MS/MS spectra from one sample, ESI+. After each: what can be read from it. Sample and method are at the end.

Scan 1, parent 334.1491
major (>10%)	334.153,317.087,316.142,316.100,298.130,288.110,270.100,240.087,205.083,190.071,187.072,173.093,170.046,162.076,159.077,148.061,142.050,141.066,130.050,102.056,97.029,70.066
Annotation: Losses from the precursor: 2 H2O to 298.130. Fragments: 148.061 C5H10NO4+, 130.050 C5H8NO3+. Best ion formula, uncertain: C14H24NO8+. Observed at 2.2 min.
Candidates for C14H23NO8 [M+H]+, with the chance of each: 0.07 C=C(C)C(=O)OCCOC1OC(CO)C(O)C(O)C1NC(C)=O; 0.03 CC(=O)NC1C(O)OC(CO)C(O)C1OC(C=C(C)C)C(=O)O; 0.90 none of these

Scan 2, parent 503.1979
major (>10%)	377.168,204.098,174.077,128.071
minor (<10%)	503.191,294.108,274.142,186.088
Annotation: Candidate ion formulas, none certain: C20H31N4O11+ 0.60. Under C20H31N4O11+: fragments: 377.168 C14H25N4O8+, 204.098 C7H14N3O4+, 174.077 C7H12NO4+, 128.071 C6H10NO2+. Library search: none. Observed at 2.2 min.

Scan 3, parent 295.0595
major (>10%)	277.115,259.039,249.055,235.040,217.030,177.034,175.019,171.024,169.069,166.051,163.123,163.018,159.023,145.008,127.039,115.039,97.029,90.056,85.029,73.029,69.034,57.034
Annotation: Losses from the precursor: 2 H2O to 259.039, CH2O2 to 249.055, C2H4O2 to 235.040, C5H8O4 to 163.018. Fragments with one fitting formula: 127.039 C6H7O3+, 115.039 C5H7O3+, 97.029 C5H5O2+, 85.029 C4H5O2+, 73.029 C3H5O2+. Formula: undetermined. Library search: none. Observed at 2.1 min.

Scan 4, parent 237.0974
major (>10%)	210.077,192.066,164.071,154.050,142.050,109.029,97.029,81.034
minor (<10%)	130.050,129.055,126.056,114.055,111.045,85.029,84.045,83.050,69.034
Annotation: Assigned ions: 109.029 C6H5O2+, 97.029 C5H5O2+. Best ion formula, uncertain: C9H17O7+. Much of the strong signal is not assigned to this ion. Observed at 2.2 min.

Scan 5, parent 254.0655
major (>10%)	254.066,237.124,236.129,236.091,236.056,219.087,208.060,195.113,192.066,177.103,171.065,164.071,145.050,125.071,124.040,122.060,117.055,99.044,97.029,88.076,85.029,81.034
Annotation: Losses from the precursor: H2O to 236.056, CH2O2 to 208.060. Fragments with one fitting formula: 124.040 C6H6NO2+, 117.055 C5H9O3+, 97.029 C5H5O2+, 85.029 C4H5O2+, 81.034 C5H5O+. Formula: undetermined. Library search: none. Observed at 2.1 min.

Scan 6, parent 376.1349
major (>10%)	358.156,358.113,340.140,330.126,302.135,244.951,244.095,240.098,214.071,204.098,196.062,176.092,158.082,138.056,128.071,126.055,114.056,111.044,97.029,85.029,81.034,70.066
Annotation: Losses from the precursor: C2H2O3 to 302.135, C5H8O4 to 244.095. Fragments with one fitting formula: 158.082 C7H12NO3+, 138.056 C7H8NO2+, 114.056 C5H8NO2+, 111.044 C6H7O2+, 97.029 C5H5O2+. Formula: undetermined. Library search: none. Observed at 1.8 min.

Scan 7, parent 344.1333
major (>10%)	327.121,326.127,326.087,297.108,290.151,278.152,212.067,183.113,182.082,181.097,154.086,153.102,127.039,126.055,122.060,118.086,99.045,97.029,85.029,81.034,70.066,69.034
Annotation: Losses from the precursor: C6H10O5 to 182.082. Fragments with one fitting formula: 127.039 C6H7O3+, 97.029 C5H5O2+, 85.029 C4H5O2+, 81.034 C5H5O+, 70.066 C4H8N+. Commonly read as 70.066 (proline immonium), though other structures fit. Formula: undetermined. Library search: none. Observed at 2.2 min.

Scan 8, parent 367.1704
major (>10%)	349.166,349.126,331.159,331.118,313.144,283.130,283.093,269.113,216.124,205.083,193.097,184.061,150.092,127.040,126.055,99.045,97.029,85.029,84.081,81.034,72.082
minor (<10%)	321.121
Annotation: Main product ions: 283.130 C13H19N2O5+, 283.093 C12H15N2O6+, 72.082 C4H10N+. Likely formula C14H26N2O9 ([M+H]+, ion C14H27N2O9+). Observed at 2.3 min.

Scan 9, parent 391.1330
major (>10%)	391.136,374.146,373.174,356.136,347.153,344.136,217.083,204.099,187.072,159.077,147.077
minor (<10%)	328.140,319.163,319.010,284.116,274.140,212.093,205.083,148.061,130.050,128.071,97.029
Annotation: Fragments with one fitting formula: 159.077 C6H11N2O3+, 147.077 C5H11N2O3+, 130.050 C5H8NO3+, 128.071 C6H10NO2+, 97.029 C5H5O2+. Formula: undetermined. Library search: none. Observed at 2.0 min.

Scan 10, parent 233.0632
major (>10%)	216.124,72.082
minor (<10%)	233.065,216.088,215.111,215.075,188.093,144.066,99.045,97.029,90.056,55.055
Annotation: Formula: undetermined. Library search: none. Observed at 2.1 min.

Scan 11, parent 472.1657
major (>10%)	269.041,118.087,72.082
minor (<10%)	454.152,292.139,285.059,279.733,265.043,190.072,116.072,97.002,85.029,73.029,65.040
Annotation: Fragments with one fitting formula: 118.087 C5H12NO2+, 72.082 C4H10N+. Formula: undetermined. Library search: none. Observed at 1.8 min.

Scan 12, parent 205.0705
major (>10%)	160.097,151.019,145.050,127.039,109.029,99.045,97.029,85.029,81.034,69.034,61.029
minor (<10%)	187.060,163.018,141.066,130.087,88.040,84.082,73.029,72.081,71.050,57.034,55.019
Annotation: Losses from the precursor: C2H4O2 to 145.050. Fragments: 109.029 C6H5O2+, 97.029 C5H5O2+, 69.034 C4H5O+. Ion formula C8H13O6+; adduct and structure open. Observed at 2.3 min.

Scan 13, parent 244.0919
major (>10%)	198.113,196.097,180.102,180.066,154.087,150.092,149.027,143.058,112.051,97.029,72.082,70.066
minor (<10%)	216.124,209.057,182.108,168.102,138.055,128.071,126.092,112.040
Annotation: Losses from the precursor: C5H8O4 to 112.051. Fragments with one fitting formula: 112.051 C4H6N3O+, 112.040 C5H6NO2+, 97.029 C5H5O2+, 72.082 C4H10N+, 70.066 C4H8N+. Commonly read as 70.066 (proline immonium), though other structures fit. Formula: undetermined. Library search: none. Observed at 1.9 min.

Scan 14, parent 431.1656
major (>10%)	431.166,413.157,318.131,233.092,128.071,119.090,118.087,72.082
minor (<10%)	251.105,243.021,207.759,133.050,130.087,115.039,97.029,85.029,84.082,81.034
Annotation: Losses from the precursor: H2O to 413.157. Best ion formula, uncertain: C18H27N2O10+. This ion alone may not settle the call. Observed at 2.2 min.

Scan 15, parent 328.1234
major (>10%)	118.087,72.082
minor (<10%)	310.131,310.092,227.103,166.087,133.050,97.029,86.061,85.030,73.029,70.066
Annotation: Fragments with one fitting formula: 118.087 C5H12NO2+, 86.061 C4H8NO+, 72.082 C4H10N+. Candidate ion formulas, none certain: C11H22NO10+ 0.81. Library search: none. Observed at 1.9 min.

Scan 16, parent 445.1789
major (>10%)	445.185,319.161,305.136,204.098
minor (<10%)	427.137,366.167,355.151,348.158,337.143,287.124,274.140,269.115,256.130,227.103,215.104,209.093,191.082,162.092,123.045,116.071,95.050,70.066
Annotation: Fragments with one fitting formula: 123.045 C7H7O2+, 116.071 C5H10NO2+, 95.050 C6H7O+, 70.066 C4H8N+. Formula: undetermined. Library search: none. Observed at 2.2 min.

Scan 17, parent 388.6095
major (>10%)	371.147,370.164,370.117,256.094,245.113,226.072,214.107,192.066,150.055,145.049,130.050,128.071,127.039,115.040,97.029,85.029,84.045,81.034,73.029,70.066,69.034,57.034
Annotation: Fragments with one fitting formula: 128.071 C6H10NO2+, 97.029 C5H5O2+, 85.029 C4H5O2+, 81.034 C5H5O+, 70.066 C4H8N+. Commonly read as 70.066 (proline immonium), though other structures fit. Formula: undetermined. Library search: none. Observed at 2.1 min.

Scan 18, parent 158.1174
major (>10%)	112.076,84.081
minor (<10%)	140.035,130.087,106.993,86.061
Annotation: Losses from the precursor: C2H6O to 112.076. Peaks explained: 130.087 C6H12NO2+, 112.076 C6H10NO+, 84.081 C5H10N+. Likely formula C8H15NO2 ([M+H]+, ion C8H16NO2+). Observed at 1.9 min.

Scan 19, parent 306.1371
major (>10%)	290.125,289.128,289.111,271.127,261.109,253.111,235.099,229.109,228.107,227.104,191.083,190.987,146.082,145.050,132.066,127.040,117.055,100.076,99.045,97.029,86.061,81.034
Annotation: Losses from the precursor: NH3 to 289.111. Tentatively Deoxyfructosazine, OCC(O)C(O)Cc1cnc(C(O)C(O)C(O)CO)cn1 or a related isomer (C12H20N2O7, [M+H]+). Likely class: Diazines. What was isolated is the M+1 isotope of that ion. Observed at 2.0 min.

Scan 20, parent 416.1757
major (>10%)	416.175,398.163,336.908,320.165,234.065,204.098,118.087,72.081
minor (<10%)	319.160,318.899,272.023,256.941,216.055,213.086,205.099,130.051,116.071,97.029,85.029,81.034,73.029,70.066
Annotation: Fragments with one fitting formula: 118.087 C5H12NO2+, 116.071 C5H10NO2+, 85.029 C4H5O2+, 81.034 C5H5O+, 72.081 C4H10N+. Formula: undetermined. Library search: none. Observed at 1.9 min.

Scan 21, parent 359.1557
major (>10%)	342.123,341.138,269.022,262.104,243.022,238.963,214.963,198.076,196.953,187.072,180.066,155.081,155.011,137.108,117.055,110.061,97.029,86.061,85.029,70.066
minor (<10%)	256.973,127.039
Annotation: Best ion formula, uncertain: C14H23N4O7+. The call may need more than this one scan. Observed at 1.9 min.
Candidates for C14H22N4O7 [M+H]+, with the chance of each: 0.38 Pro-Glu-Asn, NC(=O)CC(NC(=O)C(CCC(=O)O)NC(=O)C1CCCN1)C(=O)O; 0.62 none of these

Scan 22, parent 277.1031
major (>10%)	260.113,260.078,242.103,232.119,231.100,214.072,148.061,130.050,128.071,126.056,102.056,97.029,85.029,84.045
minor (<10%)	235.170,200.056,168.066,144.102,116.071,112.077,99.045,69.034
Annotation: Losses from the precursor: NH3 to 260.078, CH2O2 to 231.100, C5H7NO3 to 148.061. Fragment formulas: 148.061 C5H10NO4+, 130.050 C5H8NO3+, 84.045 C4H6NO+. Ion formula C10H17N2O7+; adduct and structure open. Likely class: Carboxylic acids and derivatives. Observed at 2.2 min.

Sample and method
Source given for the study: cereal vinegar sediment (food)
Acquired on: Q Exactive HF-X
This injection: method: positive mode, HSS T3, Q Exactive HF-X; extract: 80% methanol; material: cereal vinegar sediment
Title: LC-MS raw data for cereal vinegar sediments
Keywords: cereal vinegar sediment, LC-MS
